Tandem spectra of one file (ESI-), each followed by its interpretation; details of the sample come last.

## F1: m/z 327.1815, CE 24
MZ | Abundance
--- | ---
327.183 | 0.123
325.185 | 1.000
C18H29O3S-; most likely C18H30O3S as [M-H]-. No structure assigned. The selected precursor is its M+2 isotope peak. The spectrum may be mixed. Retention 15.0 min.

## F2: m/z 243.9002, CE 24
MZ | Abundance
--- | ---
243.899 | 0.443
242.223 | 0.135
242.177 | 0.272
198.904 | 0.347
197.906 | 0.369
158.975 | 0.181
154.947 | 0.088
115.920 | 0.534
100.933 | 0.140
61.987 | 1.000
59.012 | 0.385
Likely inorganic or metal-containing ion. Retention 15.0 min.

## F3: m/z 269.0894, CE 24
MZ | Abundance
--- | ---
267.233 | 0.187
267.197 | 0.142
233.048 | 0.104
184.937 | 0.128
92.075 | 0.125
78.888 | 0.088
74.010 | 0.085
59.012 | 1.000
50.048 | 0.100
Ranked ion formulas (unconfirmed): C9H17O9- (score 0.10, explains 27%). The spectrum may be mixed. Retention 15.2 min.

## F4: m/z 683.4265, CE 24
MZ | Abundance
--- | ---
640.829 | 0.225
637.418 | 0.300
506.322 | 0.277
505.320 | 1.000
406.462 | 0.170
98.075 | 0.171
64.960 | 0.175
Losses from the precursor: CH2O2 to 637.418. Ranked ion formulas (unconfirmed): C39H59N2O8- (score 0.19, explains 66%). Retention 15.2 min.

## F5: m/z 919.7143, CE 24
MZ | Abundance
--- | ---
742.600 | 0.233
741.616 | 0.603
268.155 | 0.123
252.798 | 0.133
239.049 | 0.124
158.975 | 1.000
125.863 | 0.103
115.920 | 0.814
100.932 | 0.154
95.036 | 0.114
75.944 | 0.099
Ion formula probably C50H100N2O10P-. Another ion of the same compound would help confirm this. Much of the strong signal is not assigned to this ion. Retention 15.3 min.

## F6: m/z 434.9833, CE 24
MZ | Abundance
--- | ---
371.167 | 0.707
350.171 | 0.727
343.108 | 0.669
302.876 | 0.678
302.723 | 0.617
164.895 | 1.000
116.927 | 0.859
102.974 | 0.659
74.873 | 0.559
Likely inorganic or metal-containing ion. Retention 15.3 min.

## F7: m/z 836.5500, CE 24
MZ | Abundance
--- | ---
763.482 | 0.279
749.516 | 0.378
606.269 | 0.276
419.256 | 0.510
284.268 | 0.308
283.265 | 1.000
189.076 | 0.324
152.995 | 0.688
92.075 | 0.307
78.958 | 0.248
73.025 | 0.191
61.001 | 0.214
Probably PS 40:5, C46H80NO10P, as [M-H]-. Retention 15.4 min.
Assigned peaks: m/z 283.265 C18H35O2-; m/z 189.076 C8H13O5-; m/z 152.995 C3H6O5P-; m/z 78.958 O3P-

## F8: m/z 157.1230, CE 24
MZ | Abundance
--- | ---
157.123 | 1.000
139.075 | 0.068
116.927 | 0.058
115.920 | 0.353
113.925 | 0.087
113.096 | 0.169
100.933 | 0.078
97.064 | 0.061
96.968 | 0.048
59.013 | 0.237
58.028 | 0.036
Ion formula probably C9H17O2-. This scan alone may not settle the call. The spectrum may be mixed. Retention 16.6 min.

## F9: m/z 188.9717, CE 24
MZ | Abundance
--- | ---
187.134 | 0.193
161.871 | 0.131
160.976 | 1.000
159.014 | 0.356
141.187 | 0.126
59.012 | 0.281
Losses from the precursor: CO to 160.976. Retention 16.8 min.

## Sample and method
Species: Homo sapiens
Acquired on: Thermo Q Exactive Orbitrap
Material: cultured cells
Strain: mobilized peripheral blood CD34+ cells
This injection: chromatography: Reversed phase; ACQUITY UPLC HSS T3 (150 x 2.1mm,1.8um); group: mPB-CD34+
Title: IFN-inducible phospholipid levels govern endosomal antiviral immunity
